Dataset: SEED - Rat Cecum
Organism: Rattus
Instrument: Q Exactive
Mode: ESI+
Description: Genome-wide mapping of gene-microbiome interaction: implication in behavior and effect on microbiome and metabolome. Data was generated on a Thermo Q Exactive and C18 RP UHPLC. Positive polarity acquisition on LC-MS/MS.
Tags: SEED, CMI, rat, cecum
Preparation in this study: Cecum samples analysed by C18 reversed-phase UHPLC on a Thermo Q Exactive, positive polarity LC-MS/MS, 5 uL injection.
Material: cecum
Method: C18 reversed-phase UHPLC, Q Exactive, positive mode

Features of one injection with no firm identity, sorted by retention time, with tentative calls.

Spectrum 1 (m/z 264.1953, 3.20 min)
55.0549 6 [C4H7+], 57.0122 5, 57.0708 5 [C4H9+], 60.0703 6, 64.0797 6, 83.0489 8 [C5H7O+], 101.0601 7 [C5H9O2+], 103.8775 7, 149.8550 7, 164.1436 52 [C11H18N+], 247.0754 14, 264.1952 100 [C16H26NO2+ precursor]
Which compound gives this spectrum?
Ion formula probably C16H26NO2+. This scan alone may not settle the call.

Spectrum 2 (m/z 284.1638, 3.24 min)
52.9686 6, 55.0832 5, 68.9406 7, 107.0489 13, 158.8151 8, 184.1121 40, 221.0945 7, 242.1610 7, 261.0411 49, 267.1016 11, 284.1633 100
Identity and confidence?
Ion formula C18H22NO2+; adduct and structure open.

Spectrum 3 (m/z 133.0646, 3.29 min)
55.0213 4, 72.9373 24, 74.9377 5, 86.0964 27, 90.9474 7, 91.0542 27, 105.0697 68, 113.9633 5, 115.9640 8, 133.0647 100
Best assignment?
Precursor loses CO to 105.0697, C2H2O to 91.0542. By mass alone: 105.0697 C8H9+, 91.0542 C7H7+, 86.0964 C5H12N+. Often a marker: 91.0542 (benzyl or tropylium), 86.0964 (leucine or isoleucine immonium); isomers are possible.

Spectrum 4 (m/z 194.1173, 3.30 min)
58.0655 20 [C3H8N+], 71.9520 19, 107.0487 2, 111.9680 5, 112.9666 2, 112.9781 5, 130.9887 6, 135.0438 64 [C8H7O2+ (C3H9N lost)], 136.0480 1, 173.1479 2, 194.1172 100 [C11H16NO2+ precursor]
Which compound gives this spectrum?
C11H16NO2+; most likely C11H16NO2 as [M]+. No structure assigned.
Structure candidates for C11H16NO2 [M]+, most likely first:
  0.48 (4-carboxyphenyl)methyl-trimethylazanium, C[N+](C)(C)Cc1ccc(C(=O)O)cc1
  0.03 (3-carboxyphenyl)methyl-trimethylazanium, C[N+](C)(C)Cc1cccc(C(=O)O)c1
  0.49 not listed

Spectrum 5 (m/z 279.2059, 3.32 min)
50.0362 4, 54.9222 4, 55.0429 4, 55.0546 11 [C4H7+], 56.0775 4, 79.0875 5, 80.9478 12, 83.0492 7 [C5H7O+], 101.0596 29 [C5H9O2+], 120.0808 9 [C8H10N+], 123.0914 6 [C7H11N2+], 179.1542 29 [C11H19N2+], 213.9160 5, 227.9040 7, 279.2056 100 [C16H27N2O2+ precursor]
Which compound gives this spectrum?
Ion formula probably C16H27N2O2+.

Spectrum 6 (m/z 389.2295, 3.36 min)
192.8873 1, 371.2183 27 [C21H32NaO4+ (H2O lost)], 372.2233 4, 389.2295 100 [C21H34NaO5+ precursor]
Identity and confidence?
C21H34NaO5+; most likely C21H34O5 as [M+Na]+. No structure assigned.
Structure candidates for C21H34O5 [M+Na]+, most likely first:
  0.44 Arbaprostil, CCCCCC(C)(O)C=CC1C(O)CC(=O)C1CC=CCCCC(=O)O
  0.10 15(R)-15-methyl Prostaglandin D2, CCCCCC(C)(O)C=CC1C(=O)CC(O)C1CC=CCCCC(=O)O
  0.08 CCCCC(C)C(O)C=CC1C(O)CC(=O)C1CC=CCCCC(=O)O
  0.04 CCCCCC(O)C=C(C)C1C(O)CC(=O)C1CC=CCCCC(=O)O
  0.34 not listed

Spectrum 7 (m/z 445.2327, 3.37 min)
59.9288 2, 72.0809 55 [C4H10N+], 84.0807 3, 103.0424 2, 137.0594 42 [C8H9O2+], 179.0700 14 [C10H11O3+], 250.1431 100 [C14H20NO3+], 251.1463 4, 267.1696 69 [C14H23N2O3+], 268.1736 4, 445.2314 20 [C24H33N2O6+ precursor]
Which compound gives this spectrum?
Tentatively JBIR-94, COc1cc(CCC(=O)NCCCCNC(=O)CCc2ccc(O)c(OC)c2)ccc1O (C24H32N2O6, [M+H]+). Class: Phenols.
Structure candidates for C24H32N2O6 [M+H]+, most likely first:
  0.70 JBIR-94, COc1cc(CCC(=O)NCCCCNC(=O)CCc2ccc(O)c(OC)c2)ccc1O
  0.30 not listed

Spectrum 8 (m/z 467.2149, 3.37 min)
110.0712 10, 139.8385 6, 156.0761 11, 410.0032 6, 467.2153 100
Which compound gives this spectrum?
Ion formula C24H32N2NaO6+; adduct and structure open. Another ion of the same compound would help confirm this.

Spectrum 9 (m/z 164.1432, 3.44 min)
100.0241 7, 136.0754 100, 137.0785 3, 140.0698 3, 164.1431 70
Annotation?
Ion formula C11H18N+; adduct and structure open. Much of the strong signal is not assigned to this ion.

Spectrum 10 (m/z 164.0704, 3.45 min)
100.0243 3, 108.0809 2, 136.0754 100 [C8H10NO+ (CO lost)], 137.0795 3, 140.0708 3, 164.0702 29 [C9H10NO2+ precursor]
What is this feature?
Ion formula C9H10NO2+; adduct and structure open. This scan alone may not settle the call.

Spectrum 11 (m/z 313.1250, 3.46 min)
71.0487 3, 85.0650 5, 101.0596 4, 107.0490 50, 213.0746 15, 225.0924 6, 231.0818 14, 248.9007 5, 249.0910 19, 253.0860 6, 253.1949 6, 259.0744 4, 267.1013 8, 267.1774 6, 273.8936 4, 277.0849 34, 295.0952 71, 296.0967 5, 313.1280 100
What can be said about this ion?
By mass alone: 107.0490 C7H7O+, 101.0596 C5H9O2+, 85.0650 C5H9O+.

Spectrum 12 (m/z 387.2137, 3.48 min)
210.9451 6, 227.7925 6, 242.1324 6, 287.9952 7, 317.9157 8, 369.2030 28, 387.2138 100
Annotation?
Ion formula probably C21H32NaO5+.

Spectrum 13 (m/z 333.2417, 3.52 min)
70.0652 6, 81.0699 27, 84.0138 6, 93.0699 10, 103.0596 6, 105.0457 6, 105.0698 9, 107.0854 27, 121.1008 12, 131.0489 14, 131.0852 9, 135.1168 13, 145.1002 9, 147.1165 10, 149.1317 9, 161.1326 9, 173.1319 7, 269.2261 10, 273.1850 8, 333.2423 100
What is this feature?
Precursor loses CH2O2 + H2O to 269.2261. By mass alone: 173.1319 C13H17+, 161.1326 C12H17+, 149.1317 C11H17+, 147.1165 C11H15+, 135.1168 C10H15+, 131.0852 C10H11+, 121.1008 C9H13+, 107.0854 C8H11+, 105.0698 C8H9+, 93.0699 C7H9+, 81.0699 C6H9+, 70.0652 C4H8N+. Often a marker: 70.0652 (proline immonium); isomers are possible.

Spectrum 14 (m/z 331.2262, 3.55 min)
58.9170 5, 82.8893 6, 85.0648 37 [C5H9O+], 93.0698 8 [C7H9+], 95.0854 9 [C7H11+], 107.0856 7 [C8H11+], 111.0798 7 [C7H11O+], 121.1008 9 [C9H13+], 145.1011 7 [C11H13+], 148.0313 7, 157.1013 7 [C12H13+], 173.1327 7 [C13H17+], 193.1219 7 [C12H17O2+], 271.0586 11, 295.2044 14 [C21H27O+ (2 H2O lost)], 313.2130 13, 331.2252 100 [C21H31O3+ precursor]
Best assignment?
C21H31O3+; most likely C21H30O3 as [M+H]+. No structure assigned.
Structure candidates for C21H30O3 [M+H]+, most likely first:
  0.30 6beta-hydroxyprogesterone, CC(=O)C1CCC2C3CC(O)C4=CC(=O)CCC4(C)C3CCC12C
  0.11 4beta,5beta-Epoxypregnane-3,20-dione, CC(=O)C1CCC2C3CCC45OC4C(=O)CCC5(C)C3CCC12C
  0.05 CC(=O)C1CCC2C3CCC4(O)CC=CCC4(C)C3C(=O)CC12C
  0.54 not listed

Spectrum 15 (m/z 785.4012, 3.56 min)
65.9332 3, 70.0652 5 [C4H8N+], 84.0806 33 [C5H10N+], 132.0838 100 [C6H14NS+], 213.1230 6, 222.0542 5, 223.0611 5, 275.1196 4 [C6H19N4O8+], 288.1371 17, 321.2303 4, 387.2063 9
Annotation?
Ion formula probably C38H57N8O8S+.
